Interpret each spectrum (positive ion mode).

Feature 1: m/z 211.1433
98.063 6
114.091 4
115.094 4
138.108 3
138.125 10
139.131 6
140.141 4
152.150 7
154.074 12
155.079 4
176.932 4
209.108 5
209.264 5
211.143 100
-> [M+H]+ of C11H18N2O2; a weak lead is Cyclo(proline-leucine), CC(C)CC1NC(=O)C2CCCN2C1=O or something close to it. RT 2.7 min.

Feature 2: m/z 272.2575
91.051 7
121.100 8 C9H13+
166.097 8
177.093 7
183.173 14 C12H23O+
224.236 17 C15H30N+
235.176 5
236.239 4
254.202 8
254.246 100 C16H32NO+
255.250 39
256.257 4
-> Ion formula probably C16H34NO2+. The call may need more than this one scan. RT 3.4 min.

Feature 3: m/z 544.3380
109.099 5
125.000 10 C2H6O4P+
184.072 100 C5H15NO4P+
185.076 19
281.967 5
544.340 30 C28H51NO7P+ precursor
-> A weak lead: LPC 20:4, C28H50NO7P, [M+H]+. RT 4.5 min.

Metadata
Species: Alcyonacea (coral)
Instrument: maXis 4G
Preparation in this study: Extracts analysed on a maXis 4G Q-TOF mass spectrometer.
Run details: method: maXis 4G, LC-MS/MS; material: coral extract
Data set: SIO coral
Keywords: coral
